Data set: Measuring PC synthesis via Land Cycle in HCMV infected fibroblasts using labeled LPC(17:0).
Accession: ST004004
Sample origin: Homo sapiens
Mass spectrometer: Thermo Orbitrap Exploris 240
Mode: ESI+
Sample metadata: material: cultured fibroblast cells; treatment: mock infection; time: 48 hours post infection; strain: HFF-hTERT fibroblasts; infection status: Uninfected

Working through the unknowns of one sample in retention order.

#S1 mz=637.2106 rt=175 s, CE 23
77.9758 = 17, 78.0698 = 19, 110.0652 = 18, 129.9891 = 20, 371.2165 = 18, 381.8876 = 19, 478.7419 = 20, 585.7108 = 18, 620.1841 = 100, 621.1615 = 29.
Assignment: Neutral losses: NH3 to 620.1841. Candidate ion formulas, none certain: C33H32F3N4O4S+ (score 0.10, explains 46%).

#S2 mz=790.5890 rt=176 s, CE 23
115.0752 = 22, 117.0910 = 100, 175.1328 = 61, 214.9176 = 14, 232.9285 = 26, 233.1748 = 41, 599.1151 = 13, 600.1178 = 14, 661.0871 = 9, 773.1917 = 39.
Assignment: [M+NH4]+ of C39H80O14; best candidate, uncertain: CC(O)COC(C)COC(C)COC(C)COC(C)COC(C)COC(C)COC(C)COC(C)COC(C)COC(C)COC(C)COC(C)CO. Likely class: Organooxygen compounds. Confidence 0.68. The spectrum may be mixed.
Annotated peaks: 115.0752: C6H11O2+; 117.0910: C6H13O2+; 175.1328: C9H19O3+; 233.1748: C12H25O4+
Candidates for C39H80O14 [M+NH4]+, with the chance of each: CC(O)COC(C)COC(C)COC(C)COC(C)COC(C)COC(C)COC(C)COC(C)COC(C)COC(C)COC(C)COC(C)CO: 68%; none of these: 32%

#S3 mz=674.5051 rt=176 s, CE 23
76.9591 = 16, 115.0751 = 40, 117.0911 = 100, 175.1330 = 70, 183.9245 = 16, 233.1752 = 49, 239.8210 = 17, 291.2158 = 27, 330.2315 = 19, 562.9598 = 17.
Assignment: [M+NH4]+ of C33H68O12; best candidate, uncertain: PPG (11), CC(O)COC(C)COC(C)COC(C)COC(C)COC(C)COC(C)COC(C)COC(C)COC(C)COC(C)CO. Likely class: Organooxygen compounds. Confidence 0.68.
Annotated peaks: 115.0751: C6H11O2+; 117.0911: C6H13O2+; 175.1330: C9H19O3+; 233.1752: C12H25O4+; 291.2158: C15H31O5+
Candidates for C33H68O12 [M+NH4]+, with the chance of each: PPG (11), CC(O)COC(C)COC(C)COC(C)COC(C)COC(C)COC(C)COC(C)COC(C)COC(C)COC(C)CO: 68%; none of these: 32%

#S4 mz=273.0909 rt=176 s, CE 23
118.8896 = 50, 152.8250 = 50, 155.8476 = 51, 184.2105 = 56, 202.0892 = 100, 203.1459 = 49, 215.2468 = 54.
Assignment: Tentative composition C19H13O2+. This scan alone may not settle the call. Some main peaks are unassigned, so the spectrum may be mixed.

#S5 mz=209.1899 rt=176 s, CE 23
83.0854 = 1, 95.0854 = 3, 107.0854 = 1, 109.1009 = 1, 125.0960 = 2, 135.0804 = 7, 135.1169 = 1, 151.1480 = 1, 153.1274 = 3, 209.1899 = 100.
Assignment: Ion formula C14H25O+; adduct and structure open. Confidence 1.00.
Annotated peaks: 83.0854: C6H11+; 95.0854: C7H11+; 107.0854: C8H11+; 109.1009: C8H13+; 125.0960: C8H13O+ loss of C6H12; 135.1169: C10H15+ loss of C4H10O; 151.1480: C11H19+ loss of C3H6O; 153.1274: C10H17O+ loss of C4H8; 209.1899: C14H25O+ (precursor)
Candidates, with the chance of each: 2,4,7,9-Tetramethyl-5-decyne-4,7-diol, CC(C)CC(C)(O)C#CC(C)(O)CC(C)C as [M+H-H2O]+: 30%; 1,3a,7,7,7a-pentamethyl-3,4,5,6-tetrahydro-1H-inden-2-one, CC1C(=O)CC2(C)CCCC(C)(C)C12C as [M+H]+: 6%; 2-hexyl-4,4-dimethylcyclohex-2-en-1-one, CCCCCCC1=CC(C)(C)CCC1=O as [M+H]+: 3%; 3-hexyl-5,5-dimethylcyclohex-2-en-1-one, CCCCCCC1=CC(=O)CC(C)(C)C1 as [M+H]+: 3%; none of these: 58%

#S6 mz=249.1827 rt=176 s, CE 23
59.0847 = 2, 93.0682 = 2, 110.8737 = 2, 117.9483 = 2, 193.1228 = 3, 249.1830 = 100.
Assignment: Tentative composition C14H26NaO2+.

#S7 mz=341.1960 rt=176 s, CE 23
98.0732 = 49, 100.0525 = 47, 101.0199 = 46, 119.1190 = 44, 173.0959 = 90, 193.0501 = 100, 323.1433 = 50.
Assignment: Tentative composition C18H29O6+. This ion alone may not settle the call.

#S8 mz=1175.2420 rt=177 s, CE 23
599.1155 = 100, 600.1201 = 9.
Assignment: Tentative composition C60H48NaO24+. Some main peaks are unassigned, so the spectrum may be mixed.

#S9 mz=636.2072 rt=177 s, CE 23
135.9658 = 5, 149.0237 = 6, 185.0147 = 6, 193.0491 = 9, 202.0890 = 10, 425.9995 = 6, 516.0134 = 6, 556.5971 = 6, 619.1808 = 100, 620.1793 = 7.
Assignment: Neutral losses: NH3 to 619.1808.

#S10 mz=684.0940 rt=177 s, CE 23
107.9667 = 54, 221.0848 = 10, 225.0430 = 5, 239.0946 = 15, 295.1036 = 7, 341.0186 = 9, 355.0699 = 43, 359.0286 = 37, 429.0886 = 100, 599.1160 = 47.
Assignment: Likely siloxane background ion. Confidence 0.95. The spectrum may be mixed.

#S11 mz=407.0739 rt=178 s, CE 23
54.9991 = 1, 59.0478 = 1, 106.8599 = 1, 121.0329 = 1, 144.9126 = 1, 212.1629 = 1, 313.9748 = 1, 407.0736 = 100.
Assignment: Tentative composition C20H16NaO8+. This scan alone may not settle the call.

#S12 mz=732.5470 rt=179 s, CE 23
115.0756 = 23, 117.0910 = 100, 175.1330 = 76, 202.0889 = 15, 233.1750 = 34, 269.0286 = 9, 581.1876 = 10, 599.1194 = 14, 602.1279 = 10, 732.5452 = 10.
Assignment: [M+NH4]+ of C36H74O13; best candidate, uncertain: PPG (12), CC(O)COC(C)COC(C)COC(C)COC(C)COC(C)COC(C)COC(C)COC(C)COC(C)COC(C)COC(C)CO. Likely class: Organooxygen compounds. Confidence 0.66.
Annotated peaks: 115.0756: C6H11O2+; 117.0910: C6H13O2+; 175.1330: C9H19O3+; 233.1750: C12H25O4+; 732.5452: C36H78NO13+ (precursor)
Candidates for C36H74O13 [M+NH4]+, with the chance of each: PPG (12), CC(O)COC(C)COC(C)COC(C)COC(C)COC(C)COC(C)COC(C)COC(C)COC(C)COC(C)COC(C)CO: 66%; none of these: 34%

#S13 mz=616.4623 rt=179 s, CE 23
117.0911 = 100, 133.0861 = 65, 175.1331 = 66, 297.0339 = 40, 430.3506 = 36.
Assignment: Likely PPG (10), CC(O)COC(C)COC(C)COC(C)COC(C)COC(C)COC(C)COC(C)COC(C)COC(C)CO or a close isomer (C30H62O11, [M+NH4]+). Likely class: Organooxygen compounds. This scan alone may not settle the call. Confidence 0.88. The spectrum may be mixed.
Annotated peaks: 117.0911: C6H13O2+; 133.0861: C6H13O3+; 175.1331: C9H19O3+
Candidates for C30H62O11 [M+NH4]+, with the chance of each: PPG (10), CC(O)COC(C)COC(C)COC(C)COC(C)COC(C)COC(C)COC(C)COC(C)COC(C)CO: 43%; CC(O)COC(C)COC(C)COC(C)COC(C)COCC(C)OCC(C)OCC(C)OCC(C)OCC(C)O: 9%; none of these: 48%

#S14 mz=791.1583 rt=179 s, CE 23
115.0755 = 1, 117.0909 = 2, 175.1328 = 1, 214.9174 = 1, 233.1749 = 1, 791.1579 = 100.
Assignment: [2M+Na]+ of C20H16O8; best candidate, uncertain: O=C1OCCOC(=O)c2ccc(cc2)C(=O)OCCOC(=O)c2ccc1cc2. This ion alone may not settle the call. Confidence 0.53.
Annotated peaks: 115.0755: C6H11O2+; 117.0909: C6H13O2+; 791.1579: C40H32NaO16+ (precursor)

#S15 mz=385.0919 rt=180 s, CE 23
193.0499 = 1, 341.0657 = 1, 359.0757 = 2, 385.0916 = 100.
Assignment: [M+H]+ of C20H16O8; best candidate, uncertain: O=C1OCCOC(=O)c2ccc(cc2)C(=O)OCCOC(=O)c2ccc1cc2. Confidence 0.63.
Annotated peaks: 193.0499: C10H9O4+; 341.0657: C18H13O7+ loss of C2H4O; 359.0757: C18H15O8+ loss of C2H2; 385.0916: C20H17O8+ (precursor)
Candidates for C20H16O8 [M+H]+, with the chance of each: O=C1OCCOC(=O)c2ccc(cc2)C(=O)OCCOC(=O)c2ccc1cc2: 63%; O=C1OCCOC(=O)c2cccc(c2)C(=O)OCCOC(=O)c2cccc1c2: 5%; none of these: 32%

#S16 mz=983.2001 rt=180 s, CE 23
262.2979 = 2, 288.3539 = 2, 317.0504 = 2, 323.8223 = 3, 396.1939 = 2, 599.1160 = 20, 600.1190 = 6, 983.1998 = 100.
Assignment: Likely O=C1OCCOC(=O)c2ccc(cc2)C(=O)OCCOC(=O)c2ccc(cc2)C(=O)OCCOC(=O)c2ccc(cc2)C(=O)OCCOC(=O)c2ccc(cc2)C(=O)OCCOC(=O)c2ccc1cc2 (C50H40O20, [M+Na]+). This ion alone may not settle the call. Confidence 0.75.
Annotated peaks: 317.0504: C12H13O10+; 599.1160: C30H24NaO12+; 983.1998: C50H40NaO20+ (precursor)

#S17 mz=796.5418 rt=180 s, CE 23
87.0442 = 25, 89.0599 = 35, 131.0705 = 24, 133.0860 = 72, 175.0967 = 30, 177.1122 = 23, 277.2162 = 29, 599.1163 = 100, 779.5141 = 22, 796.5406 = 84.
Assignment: Ion formula C40H78NO14+; adduct and structure open. Confidence 0.90.
Annotated peaks: 87.0442: C4H7O2+; 89.0599: C4H9O2+; 131.0705: C6H11O3+; 133.0860: C6H13O3+; 175.0967: C8H15O4+; 177.1122: C8H17O4+; 277.2162: C18H29O2+; 779.5141: C40H75O14+ loss of NH3; 796.5406: C40H78NO14+ (precursor)

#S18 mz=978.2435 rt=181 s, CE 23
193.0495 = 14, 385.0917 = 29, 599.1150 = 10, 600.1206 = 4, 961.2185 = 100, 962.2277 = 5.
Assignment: Likely O=C1OCCOC(=O)c2ccc(cc2)C(=O)OCCOC(=O)c2ccc(cc2)C(=O)OCCOC(=O)c2ccc(cc2)C(=O)OCCOC(=O)c2ccc(cc2)C(=O)OCCOC(=O)c2ccc1cc2 (C50H40O20, [M+NH4]+). Confidence 0.79.
Annotated peaks: 193.0495: C10H9O4+; 385.0917: C20H17O8+; 961.2185: C50H41O20+ loss of NH3
Candidates for C50H40O20 [M+NH4]+, with the chance of each: O=C1OCCOC(=O)c2ccc(cc2)C(=O)OCCOC(=O)c2ccc(cc2)C(=O)OCCOC(=O)c2ccc(cc2)C(=O)OCCOC(=O)c2ccc(cc2)C(=O)OCCOC(=O)c2ccc1cc2: 79%; none of these: 21%

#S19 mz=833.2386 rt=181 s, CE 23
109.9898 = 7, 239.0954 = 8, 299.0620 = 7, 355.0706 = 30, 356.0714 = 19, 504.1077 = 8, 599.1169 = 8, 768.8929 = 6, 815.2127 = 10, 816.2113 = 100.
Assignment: Likely siloxane background ion. This scan alone may not settle the call. Confidence 0.93.

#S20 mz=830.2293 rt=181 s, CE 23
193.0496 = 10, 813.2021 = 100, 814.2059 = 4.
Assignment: [M+NH4]+ of C42H36O17; best candidate, uncertain: O=C1OCCOCCOC(=O)c2ccc(cc2)C(=O)OCCOC(=O)c2ccc(cc2)C(=O)OCCOC(=O)c2ccc(cc2)C(=O)OCCOC(=O)c2ccc1cc2. Confidence 0.54.
Annotated peaks: 193.0496: C10H9O4+; 813.2021: C42H37O17+ loss of NH3
Candidates for C42H36O17 [M+NH4]+, with the chance of each: O=C1OCCOCCOC(=O)c2ccc(cc2)C(=O)OCCOC(=O)c2ccc(cc2)C(=O)OCCOC(=O)c2ccc(cc2)C(=O)OCCOC(=O)c2ccc1cc2: 54%; none of these: 46%

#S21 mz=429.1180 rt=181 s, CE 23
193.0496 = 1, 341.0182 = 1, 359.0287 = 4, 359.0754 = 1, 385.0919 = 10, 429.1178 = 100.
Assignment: Likely siloxane background ion. This scan alone may not settle the call. Confidence 0.93.

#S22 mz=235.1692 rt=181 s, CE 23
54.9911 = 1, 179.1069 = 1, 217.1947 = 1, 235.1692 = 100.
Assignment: Ion formula C15H23O2+; adduct and structure open.

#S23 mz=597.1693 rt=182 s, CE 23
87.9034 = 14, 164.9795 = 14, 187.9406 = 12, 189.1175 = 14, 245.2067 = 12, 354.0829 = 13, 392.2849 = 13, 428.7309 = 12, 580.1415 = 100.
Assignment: Neutral losses: NH3 to 580.1415.

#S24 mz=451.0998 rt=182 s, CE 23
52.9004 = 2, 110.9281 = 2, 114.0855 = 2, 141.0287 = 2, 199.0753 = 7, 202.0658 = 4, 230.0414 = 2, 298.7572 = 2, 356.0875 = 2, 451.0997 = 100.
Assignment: No annotation.

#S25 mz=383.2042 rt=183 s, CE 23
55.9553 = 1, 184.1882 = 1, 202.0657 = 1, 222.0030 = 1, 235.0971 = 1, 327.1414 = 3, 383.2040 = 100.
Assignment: Ion formula C18H32NaO7+; adduct and structure open. This scan alone may not settle the call.

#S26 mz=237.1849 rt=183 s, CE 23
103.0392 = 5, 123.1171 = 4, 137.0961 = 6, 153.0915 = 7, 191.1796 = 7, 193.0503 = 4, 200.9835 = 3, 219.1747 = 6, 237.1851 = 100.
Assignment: C15H25O2+; most likely C15H24O2 as [M+H]+. No structure assigned. Confidence 0.83.
Annotated peaks: 123.1171: C9H15+; 137.0961: C9H13O+; 153.0915: C9H13O2+ loss of C6H12; 191.1796: C14H23+ loss of CH2O2; 219.1747: C15H23O+ loss of H2O; 237.1851: C15H25O2+ (precursor)

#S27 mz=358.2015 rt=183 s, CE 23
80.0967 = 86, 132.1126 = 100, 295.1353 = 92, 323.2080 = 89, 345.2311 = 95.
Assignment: Tentative composition C21H28NO4+. This scan alone may not settle the call.

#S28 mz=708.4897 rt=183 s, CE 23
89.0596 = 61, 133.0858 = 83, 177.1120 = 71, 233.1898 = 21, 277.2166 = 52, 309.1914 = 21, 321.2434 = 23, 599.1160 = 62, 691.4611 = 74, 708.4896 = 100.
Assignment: Tentatively Octoxynol-11, CC(C)(C)CC(C)(C)c1ccc(OCCOCCOCCOCCOCCOCCOCCOCCOCCOCCOCCO)cc1 or a related isomer (C36H66O12, [M+NH4]+). Confidence 0.51.
Annotated peaks: 89.0596: C4H9O2+; 133.0858: C6H13O3+; 177.1120: C8H17O4+; 233.1898: C16H25O+; 277.2166: C18H29O2+; 309.1914: C14H29O7+; 691.4611: C36H67O12+ loss of NH3; 708.4896: C36H70NO12+ (precursor)
Candidates for C36H66O12 [M+NH4]+, with the chance of each: Octoxynol-11, CC(C)(C)CC(C)(C)c1ccc(OCCOCCOCCOCCOCCOCCOCCOCCOCCOCCOCCO)cc1: 43%; CCCCCCCCc1ccc(OCCOCCOCCOCCOCCOCCOCCOCCOCCOCCOCCO)cc1: 29%; none of these: 28%

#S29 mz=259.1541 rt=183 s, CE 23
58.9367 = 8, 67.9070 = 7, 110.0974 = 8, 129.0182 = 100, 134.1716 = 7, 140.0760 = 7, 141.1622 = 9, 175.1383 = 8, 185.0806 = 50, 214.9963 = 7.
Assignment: C13H23O5+; most likely C13H22O5 as [M+H]+. No structure assigned. This scan alone may not settle the call. Confidence 0.86.
Annotated peaks: 129.0182: C5H5O4+; 185.0806: C9H13O4+ loss of C4H10O
Candidates for C13H22O5 [M+H]+, with the chance of each: dibutyl 3-oxopentanedioate, CCCCOC(=O)CC(=O)CC(=O)OCCCC: 7%; dibutyl 2-acetylpropanedioate, CCCCOC(=O)C(C(C)=O)C(=O)OCCCC: 4%; none of these: 89%

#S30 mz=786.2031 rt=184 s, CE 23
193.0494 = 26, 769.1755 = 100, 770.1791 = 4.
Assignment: Likely O=C1OCCOC(=O)c2ccc(cc2)C(=O)OCCOC(=O)c2ccc(cc2)C(=O)OCCOC(=O)c2ccc(cc2)C(=O)OCCOC(=O)c2ccc1cc2 (C40H32O16, [M+NH4]+). Confidence 0.72.
Annotated peaks: 193.0494: C10H9O4+; 769.1755: C40H33O16+ loss of NH3
Candidates for C40H32O16 [M+NH4]+, with the chance of each: O=C1OCCOC(=O)c2ccc(cc2)C(=O)OCCOC(=O)c2ccc(cc2)C(=O)OCCOC(=O)c2ccc(cc2)C(=O)OCCOC(=O)c2ccc1cc2: 72%; none of these: 28%

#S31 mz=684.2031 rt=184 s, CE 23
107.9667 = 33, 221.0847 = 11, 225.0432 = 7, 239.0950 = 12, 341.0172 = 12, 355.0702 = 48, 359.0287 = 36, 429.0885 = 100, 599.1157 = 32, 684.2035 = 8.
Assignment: Likely siloxane background ion. Confidence 0.95.

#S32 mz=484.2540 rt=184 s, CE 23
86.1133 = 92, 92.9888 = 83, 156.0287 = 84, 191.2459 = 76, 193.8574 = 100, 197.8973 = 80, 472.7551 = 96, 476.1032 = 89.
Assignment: Tentative composition C24H38NO9+. Some main peaks are unassigned, so the spectrum may be mixed.

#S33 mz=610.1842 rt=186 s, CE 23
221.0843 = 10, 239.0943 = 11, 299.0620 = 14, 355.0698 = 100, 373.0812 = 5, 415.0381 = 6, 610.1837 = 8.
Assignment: Likely siloxane background ion. Confidence 0.95.

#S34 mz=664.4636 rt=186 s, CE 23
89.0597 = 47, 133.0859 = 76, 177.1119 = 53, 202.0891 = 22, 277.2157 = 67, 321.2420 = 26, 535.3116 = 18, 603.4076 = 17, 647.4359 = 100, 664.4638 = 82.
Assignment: [M+NH4]+ of C34H62O11; best candidate, uncertain: Oxtoxynol-10, CC(C)(C)CC(C)(C)c1ccc(OCCOCCOCCOCCOCCOCCOCCOCCOCCOCCO)cc1. Likely class: Benzene and substituted derivatives. Confidence 0.57.
Annotated peaks: 89.0597: C4H9O2+; 133.0859: C6H13O3+; 177.1119: C8H17O4+; 277.2157: C18H29O2+; 321.2420: C20H33O3+; 535.3116: C26H47O11+; 647.4359: C34H63O11+ loss of NH3; 664.4638: C34H66NO11+ (precursor)
Candidates for C34H62O11 [M+NH4]+, with the chance of each: Oxtoxynol-10, CC(C)(C)CC(C)(C)c1ccc(OCCOCCOCCOCCOCCOCCOCCOCCOCCOCCO)cc1: 57%; CCCCCCCCc1ccc(OCCOCCOCCOCCOCCOCCOCCOCCOCCOCCO)cc1: 6%; CCCCCC(C)(C)c1ccc(OCCOCCOCCOCCOCCOCCOCCOCCOCCOCCO)cc1: 4%; CC(C)(C)c1ccc(OCCOCCOCCOCCOCCOCCOCCOCCOCCOCCO)c(C(C)(C)C)c1: 3%; none of these: 30%
